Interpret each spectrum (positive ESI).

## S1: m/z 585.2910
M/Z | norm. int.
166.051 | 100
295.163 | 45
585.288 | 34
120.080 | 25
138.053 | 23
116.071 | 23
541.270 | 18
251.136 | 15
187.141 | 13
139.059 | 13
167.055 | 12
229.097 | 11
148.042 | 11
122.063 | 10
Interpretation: Ion formula probably C30H41N4O8+. Another ion of the same compound would help confirm this. RT = 4.0 min

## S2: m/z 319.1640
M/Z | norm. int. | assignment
148.076 | 100 | C9H10NO+
134.060 | 46 | C8H8NO+
166.085 | 33 | C9H12NO2+
106.064 | 23 | C7H8N+
132.081 | 18 | C9H10N+
194.081 | 17 | C10H12NO3+
176.071 | 10 | C10H10NO2+
149.078 | 9 | 
105.071 | 8 | C8H9+
107.069 | 8 | 
109.102 | 7 | C8H13+
135.066 | 7 | 
183.117 | 7 | C14H15+
131.089 | 6 | 
Interpretation: Likely formula C17H22N2O4 ([M+H]+, ion C17H23N2O4+). (p = 0.82). RT = 4.1 min

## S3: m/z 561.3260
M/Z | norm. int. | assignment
192.100 | 100 | 
333.182 | 29 | C18H25N2O4+
305.189 | 24 | C22H25O+
193.101 | 15 | 
116.073 | 12 | 
229.152 | 9 | 
156.072 | 7 | 
160.092 | 7 | 
201.123 | 7 | C9H17N2O3+
306.186 | 7 | C21H24NO+
147.079 | 6 | 
196.080 | 6 | 
213.154 | 6 | 
162.061 | 6 | 
Interpretation: Likely formula C29H44N4O7 ([M+H]+, ion C29H45N4O7+). A better scan would help confirm this. (p = 0.87). RT = 4.1 min

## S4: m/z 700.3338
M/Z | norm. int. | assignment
450.168 | 100 | 
700.337 | 76 | C32H55NNaO12S+ (precursor)
451.173 | 70 | C21H32NaO7S+
698.318 | 68 | 
576.260 | 32 | C30H42NO8S+
573.235 | 28 | 
575.256 | 19 | 
301.158 | 14 | 
574.233 | 13 | C26H40NO11S+
452.182 | 12 | C15H34NO12S+
408.151 | 12 | 
180.100 | 9 | C10H14NO2+
277.218 | 8 | C15H33O2S+
303.166 | 7 | 
Interpretation: [M+Na]+ of C32H55NO12S; a weak lead is CC(CCC(=O)NCCS(=O)(=O)O)C1CCC2C3C(O)CC4CC(OC5OC(CO)C(O)C(O)C5O)CCC4(C)C3CC(O)C12C or something close to it. A better scan would help confirm this. (p = 0.51). RT = 4.3 min

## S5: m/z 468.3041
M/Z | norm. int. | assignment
110.071 | 100 | C5H8N3+
156.077 | 69 | C6H10N3O2+
344.171 | 36 | 
468.310 | 24 | C24H42N3O6+ (precursor)
345.168 | 17 | 
285.160 | 14 | 
211.145 | 13 | C11H19N2O2+
157.091 | 12 | 
180.105 | 10 | 
422.296 | 9 | 
149.099 | 8 | 
91.053 | 8 | 
305.230 | 7 | 
111.072 | 6 | 
Interpretation: Likely formula C24H41N3O6 ([M+H]+, ion C24H42N3O6+). A better scan would help confirm this. (p = 0.71). RT = 4.3 min.
Chance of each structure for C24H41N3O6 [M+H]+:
CCCCCCCCC1OOC(CCCCCCCC(=O)NC(Cc2cnc[nH]2)C(=O)O)O1 (in silico) (13%)
something else (87%)

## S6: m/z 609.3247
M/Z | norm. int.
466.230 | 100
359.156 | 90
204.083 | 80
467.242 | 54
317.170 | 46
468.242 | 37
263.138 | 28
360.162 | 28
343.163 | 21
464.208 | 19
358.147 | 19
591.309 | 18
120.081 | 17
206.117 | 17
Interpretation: Small ions: 120.081 C8H10N+. Often a marker: 120.081 (phenylalanine immonium); isomers are possible. RT = 4.3 min

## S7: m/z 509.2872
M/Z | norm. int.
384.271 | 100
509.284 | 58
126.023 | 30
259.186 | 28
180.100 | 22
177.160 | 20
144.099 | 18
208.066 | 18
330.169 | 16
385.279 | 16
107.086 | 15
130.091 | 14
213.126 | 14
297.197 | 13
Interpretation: Small ions: 107.086 C8H11+. RT = 4.4 min

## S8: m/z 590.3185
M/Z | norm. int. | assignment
206.116 | 100 | 
277.189 | 49 | 
442.269 | 39 | C25H36N3O4+
424.256 | 34 | C22H36N2O6+•
425.248 | 16 | C30H33O2+
278.193 | 15 | 
207.121 | 10 | 
590.318 | 9 | C34H44N3O6+ (precursor)
220.129 | 8 | C8H18N3O4+
443.271 | 8 | 
149.058 | 5 | 
426.249 | 4 | 
Interpretation: Likely formula C34H43N3O6 ([M+H]+, ion C34H44N3O6+). A better scan would help confirm this. (p = 0.77). RT = 4.4 min.
Chance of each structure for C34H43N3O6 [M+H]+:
O=C(CCc1ccc(O)cc1)NCCCCN(CCCNC(=O)CCc1ccc(O)cc1)C(=O)CCc1ccc(O)cc1 (in silico) (14%)
something else (86%)

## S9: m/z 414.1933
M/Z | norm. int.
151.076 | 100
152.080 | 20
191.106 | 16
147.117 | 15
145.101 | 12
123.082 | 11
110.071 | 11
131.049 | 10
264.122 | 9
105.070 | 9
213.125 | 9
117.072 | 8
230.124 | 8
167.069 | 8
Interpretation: Small ions: 147.117 C11H15+, 145.101 C11H13+, 105.070 C8H9+. RT = 4.4 min

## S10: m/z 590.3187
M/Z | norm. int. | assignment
206.116 | 100 | 
344.170 | 56 | 
424.258 | 53 | C25H34N3O3+
277.189 | 52 | C16H25N2O2+
442.267 | 42 | C25H36N3O4+
343.163 | 35 | C19H23N2O4+
468.246 | 29 | C26H34N3O5+
345.176 | 27 | 
425.253 | 24 | C21H35N3O6+•
207.119 | 17 | 
443.272 | 12 | 
278.192 | 10 | 
467.240 | 10 | C28H35O6+
220.131 | 8 | 
Interpretation: Ion formula probably C34H44N3O6+. (p = 0.57). RT = 4.5 min.
Chance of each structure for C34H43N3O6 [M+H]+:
O=C(CCc1ccc(O)cc1)NCCCCN(CCCNC(=O)CCc1ccc(O)cc1)C(=O)CCc1ccc(O)cc1 (in silico) (14%)
something else (86%)

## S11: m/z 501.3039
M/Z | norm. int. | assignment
245.163 | 100 | 
217.168 | 54 | 
273.156 | 25 | 
246.168 | 15 | 
134.095 | 14 | C9H12N+
98.096 | 14 | C6H12N+
116.072 | 13 | 
132.080 | 13 | C9H10N+
218.171 | 10 | 
86.095 | 8 | 
229.151 | 7 | 
144.063 | 5 | 
173.132 | 4 | C13H17+
Interpretation: Ion formula probably C27H41N4O5+. A better scan would help confirm this. (p = 0.78). RT = 4.5 min

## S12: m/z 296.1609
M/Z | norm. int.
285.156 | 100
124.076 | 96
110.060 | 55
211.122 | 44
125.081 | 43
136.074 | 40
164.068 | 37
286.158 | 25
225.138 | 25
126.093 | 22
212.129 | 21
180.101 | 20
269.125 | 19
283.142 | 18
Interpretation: Small ions: 124.076 C7H10NO+, 110.060 C6H8NO+. RT = 4.6 min

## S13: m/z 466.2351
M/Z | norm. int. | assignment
225.158 | 100 | C12H21N2O2+
181.132 | 83 | C10H17N2O+
112.075 | 35 | C6H10NO+
228.045 | 21 | 
124.112 | 20 | C8H14N+
169.131 | 19 | 
172.114 | 18 | 
253.156 | 17 | C10H25N2O3S+
279.165 | 13 | C16H25NOS+•
139.088 | 12 | 
226.163 | 12 | 
160.078 | 11 | C7H14NOS+
139.051 | 11 | 
113.073 | 10 | 
Interpretation: Likely formula C23H35N3O5S ([M+H]+, ion C23H36N3O5S+). (p = 0.88). RT = 4.8 min

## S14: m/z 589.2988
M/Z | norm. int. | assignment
466.229 | 100 | 
464.211 | 93 | C30H28N2O3+•
465.220 | 62 | 
299.135 | 60 | C12H19N4O5+
348.203 | 30 | C19H28N2O4+•
406.209 | 26 | C21H30N2O6+•
392.190 | 22 | 
467.229 | 21 | C25H31N4O5+
421.232 | 20 | C22H33N2O6+
343.162 | 20 | C14H23N4O6+
346.189 | 16 | 
422.237 | 15 | C29H30N2O+•
405.196 | 12 | 
333.186 | 10 | C23H25O2+
Interpretation: Likely formula C33H40N4O6 ([M+H]+, ion C33H41N4O6+). Likely class: Tetrapyrroles and derivatives. (p = 0.85). RT = 5.0 min.
Chance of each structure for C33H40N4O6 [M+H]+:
CC=C1C(=CC2=NC(=Cc3[nH]c(CC4NC(=O)C(CC)=C4C)c(C)c3CCC(=O)O)C(CCC(=O)O)=C2C)NC(=O)C1C (in silico) (13%)
something else (87%)

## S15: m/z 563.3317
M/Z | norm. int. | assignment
438.319 | 100 | 
126.023 | 67 | C2H8NO3S+
563.335 | 61 | C27H51N2O8S+ (precursor)
277.214 | 60 | 
187.143 | 46 | C9H19N2O2+
437.329 | 31 | C23H49O5S+
121.101 | 31 | C9H13+
85.031 | 23 | 
439.318 | 22 | 
278.215 | 22 | 
144.104 | 21 | 
95.084 | 17 | 
135.114 | 16 | 
211.138 | 16 | 
Interpretation: Ion formula probably C27H51N2O8S+. A better scan would help confirm this. (p = 0.59). RT = 5.1 min.
Chance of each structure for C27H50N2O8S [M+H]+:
C[N+](C)(C)CC(CC(=O)[O-])OC(=O)CCCCCCCC=CCCCCCCCC(=O)NCCS(=O)(=O)O (in silico) (10%)
something else (90%)

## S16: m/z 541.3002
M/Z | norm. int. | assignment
251.174 | 100 | C14H23N2O2+
138.090 | 66 | C6H10N4+•
279.169 | 47 | C15H23N2O3+
252.177 | 26 | 
263.136 | 25 | 
116.069 | 20 | 
541.292 | 16 | 
207.149 | 15 | C12H19N2O+
355.259 | 14 | C19H35N2O4+
235.143 | 12 | C13H19N2O2+
426.241 | 11 | 
120.081 | 10 | C8H10N+
487.324 | 9 | 
505.329 | 9 | 
Interpretation: Ion formula probably C29H41N4O6+. (p = 0.74). RT = 5.1 min

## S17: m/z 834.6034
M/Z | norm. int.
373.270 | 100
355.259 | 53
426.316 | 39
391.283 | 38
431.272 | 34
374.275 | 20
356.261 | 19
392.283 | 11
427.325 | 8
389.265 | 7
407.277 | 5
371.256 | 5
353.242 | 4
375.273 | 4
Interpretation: Ion formula C48H84NO10+; adduct and structure open. Some main peaks are unassigned, so the spectrum may be mixed. RT = 5.2 min

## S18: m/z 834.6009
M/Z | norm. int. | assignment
373.271 | 100 | C24H37O3+
431.272 | 59 | C33H35+
355.260 | 51 | 
391.281 | 48 | C24H39O4+
426.317 | 38 | C31H40N+
374.275 | 28 | 
356.265 | 23 | 
389.264 | 18 | 
371.253 | 16 | 
392.288 | 14 | 
429.259 | 13 | C33H33+
353.245 | 9 | C24H33O2+
407.276 | 8 | 
427.323 | 8 | 
Interpretation: Ion formula probably C48H84NO10+. Likely class: Steroids and steroid derivatives. (p = 0.88). RT = 5.2 min

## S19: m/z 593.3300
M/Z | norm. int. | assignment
180.101 | 100 | C10H14NO2+
303.168 | 17 | 
343.162 | 15 | C14H23N4O6+
344.171 | 8 | 
468.240 | 8 | 
181.101 | 6 | 
124.077 | 6 | 
303.139 | 4 | C21H19O2+
Interpretation: Likely formula C33H44N4O6 ([M+H]+, ion C33H45N4O6+). A better scan would help confirm this. (p = 0.80). RT = 5.4 min.
Chance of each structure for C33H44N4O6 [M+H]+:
Urobilinogen, CCC1=C(C)C(Cc2[nH]c(Cc3[nH]c(CC4NC(=O)C(C)=C4CC)c(C)c3CCC(=O)O)c(CCC(=O)O)c2C)NC1=O (34%)
CCC1=C(C)C(Cc2[nH]c(Cc3[nH]c(CC4NC(=O)C(CC)=C4C)c(C)c3CCC(=O)O)c(CCC(=O)O)c2C)NC1=O (3%)
CCC1=C(C)C(Cc2[nH]c(Cc3[nH]c(C=C4NC(=O)C(C)C4CC)c(C)c3CCC(=O)O)c(CCC(=O)O)c2C)NC1=O (3%)
something else (60%)

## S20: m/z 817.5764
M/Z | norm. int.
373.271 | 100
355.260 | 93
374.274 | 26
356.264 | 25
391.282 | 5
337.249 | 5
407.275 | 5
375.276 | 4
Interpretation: Ion formula C48H81O10+; adduct and structure open. RT = 5.4 min

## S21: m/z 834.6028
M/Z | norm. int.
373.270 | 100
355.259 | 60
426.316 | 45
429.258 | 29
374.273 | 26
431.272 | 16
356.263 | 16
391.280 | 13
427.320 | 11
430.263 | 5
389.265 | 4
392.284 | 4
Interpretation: Ion formula C48H84NO10+; adduct and structure open. RT = 5.4 min

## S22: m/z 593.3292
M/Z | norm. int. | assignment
180.100 | 100 | C8H12N4O+•
303.169 | 29 | C17H23N2O3+
343.161 | 11 | C14H23N4O6+
344.169 | 7 | 
468.247 | 6 | C26H34N3O5+
452.301 | 4 | 
181.107 | 4 | C7H17O5+
Interpretation: Tentatively Urobilinogen, CCC1=C(C)C(Cc2[nH]c(Cc3[nH]c(CC4NC(=O)C(C)=C4CC)c(C)c3CCC(=O)O)c(CCC(=O)O)c2C)NC1=O (C33H44N4O6, [M+H]+). (p = 0.60). RT = 5.4 min.
Chance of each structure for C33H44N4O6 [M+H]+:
Urobilinogen, CCC1=C(C)C(Cc2[nH]c(Cc3[nH]c(CC4NC(=O)C(C)=C4CC)c(C)c3CCC(=O)O)c(CCC(=O)O)c2C)NC1=O (60%)
CCC1=C(C)C(Cc2[nH]c(Cc3[nH]c(CC4NC(=O)C(CC)=C4C)c(C)c3CCC(=O)O)c(CCC(=O)O)c2C)NC1=O (6%)
something else (34%)

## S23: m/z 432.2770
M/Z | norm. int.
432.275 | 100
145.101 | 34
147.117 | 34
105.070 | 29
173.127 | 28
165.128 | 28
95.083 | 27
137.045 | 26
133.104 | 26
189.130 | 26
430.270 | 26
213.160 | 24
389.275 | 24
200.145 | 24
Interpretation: Ion formula probably C22H42NO5S+. RT = 5.4 min

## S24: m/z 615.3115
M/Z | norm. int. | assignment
313.149 | 100 | 
202.081 | 56 | C7H12N3O4+
325.150 | 44 | 
615.310 | 20 | C33H44N4NaO6+ (precursor)
314.151 | 16 | 
146.056 | 7 | C4H8N3O3+
326.154 | 6 | 
190.082 | 6 | C6H12N3O4+
490.220 | 6 | 
162.054 | 5 | C9H8NO2+
208.059 | 5 | C8H11NNaO4+
Interpretation: Likely Urobilinogen, CCC1=C(C)C(Cc2[nH]c(Cc3[nH]c(CC4NC(=O)C(C)=C4CC)c(C)c3CCC(=O)O)c(CCC(=O)O)c2C)NC1=O (C33H44N4O6, [M+Na]+). Likely class: Tetrapyrroles and derivatives. (p = 0.71). RT = 5.5 min.
Chance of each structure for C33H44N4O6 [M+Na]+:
Urobilinogen, CCC1=C(C)C(Cc2[nH]c(Cc3[nH]c(CC4NC(=O)C(C)=C4CC)c(C)c3CCC(=O)O)c(CCC(=O)O)c2C)NC1=O (71%)
CCC1=C(C)C(Cc2[nH]c(Cc3[nH]c(CC4NC(=O)C(CC)=C4C)c(C)c3CCC(=O)O)c(CCC(=O)O)c2C)NC1=O (8%)
something else (21%)

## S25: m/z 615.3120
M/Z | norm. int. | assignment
313.150 | 100 | 
202.082 | 56 | C7H12N3O4+
325.149 | 52 | 
615.311 | 20 | C33H44N4NaO6+ (precursor)
314.152 | 16 | 
315.165 | 8 | 
490.221 | 7 | 
203.084 | 5 | 
180.098 | 5 | C5H14N3O4+
281.161 | 5 | 
326.154 | 5 | 
327.164 | 4 | 
Interpretation: Likely Urobilinogen, CCC1=C(C)C(Cc2[nH]c(Cc3[nH]c(CC4NC(=O)C(C)=C4CC)c(C)c3CCC(=O)O)c(CCC(=O)O)c2C)NC1=O (C33H44N4O6, [M+Na]+). (p = 0.71). RT = 5.6 min.
Chance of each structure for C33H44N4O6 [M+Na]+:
Urobilinogen, CCC1=C(C)C(Cc2[nH]c(Cc3[nH]c(CC4NC(=O)C(C)=C4CC)c(C)c3CCC(=O)O)c(CCC(=O)O)c2C)NC1=O (71%)
CCC1=C(C)C(Cc2[nH]c(Cc3[nH]c(CC4NC(=O)C(CC)=C4C)c(C)c3CCC(=O)O)c(CCC(=O)O)c2C)NC1=O (8%)
something else (21%)

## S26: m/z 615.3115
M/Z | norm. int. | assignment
313.149 | 100 | 
202.081 | 71 | C7H12N3O4+
325.151 | 65 | 
315.165 | 20 | 
314.151 | 19 | 
615.312 | 17 | C33H44N4NaO6+ (precursor)
326.153 | 11 | 
146.056 | 8 | C4H8N3O3+
203.084 | 8 | 
327.152 | 7 | 
490.233 | 6 | 
281.160 | 5 | C13H21N4O3+
208.056 | 5 | 
190.085 | 5 | 
Interpretation: Likely Urobilinogen, CCC1=C(C)C(Cc2[nH]c(Cc3[nH]c(CC4NC(=O)C(C)=C4CC)c(C)c3CCC(=O)O)c(CCC(=O)O)c2C)NC1=O (C33H44N4O6, [M+Na]+). Likely class: Tetrapyrroles and derivatives. (p = 0.71). RT = 5.6 min.
Chance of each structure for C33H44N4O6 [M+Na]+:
Urobilinogen, CCC1=C(C)C(Cc2[nH]c(Cc3[nH]c(CC4NC(=O)C(C)=C4CC)c(C)c3CCC(=O)O)c(CCC(=O)O)c2C)NC1=O (71%)
CCC1=C(C)C(Cc2[nH]c(Cc3[nH]c(CC4NC(=O)C(CC)=C4C)c(C)c3CCC(=O)O)c(CCC(=O)O)c2C)NC1=O (8%)
something else (21%)

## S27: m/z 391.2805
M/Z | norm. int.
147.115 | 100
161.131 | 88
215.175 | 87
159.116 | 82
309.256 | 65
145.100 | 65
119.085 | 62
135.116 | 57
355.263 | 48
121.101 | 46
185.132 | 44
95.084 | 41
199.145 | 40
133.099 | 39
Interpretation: Small ions: 135.116 C10H15+, 121.101 C9H13+, 119.085 C9H11+. RT = 5.7 min

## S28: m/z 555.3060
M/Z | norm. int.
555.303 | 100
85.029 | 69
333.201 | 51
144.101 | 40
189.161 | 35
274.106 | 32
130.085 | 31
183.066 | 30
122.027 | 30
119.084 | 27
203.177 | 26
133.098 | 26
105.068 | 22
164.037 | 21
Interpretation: Small ions: 85.029 C4H5O2+. RT = 5.7 min

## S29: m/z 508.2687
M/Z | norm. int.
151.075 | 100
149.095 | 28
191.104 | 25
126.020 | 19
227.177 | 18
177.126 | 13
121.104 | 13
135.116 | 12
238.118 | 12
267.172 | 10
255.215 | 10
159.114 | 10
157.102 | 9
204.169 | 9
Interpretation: Unknown. RT = 5.8 min

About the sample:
Sample origin: Mus musculus
Mass spectrometer: maXis
Preparation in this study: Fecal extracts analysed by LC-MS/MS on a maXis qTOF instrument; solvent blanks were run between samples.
Time: before antibiotics
Method: maXis qTOF, LC-MS/MS
Material: feces
Treatment: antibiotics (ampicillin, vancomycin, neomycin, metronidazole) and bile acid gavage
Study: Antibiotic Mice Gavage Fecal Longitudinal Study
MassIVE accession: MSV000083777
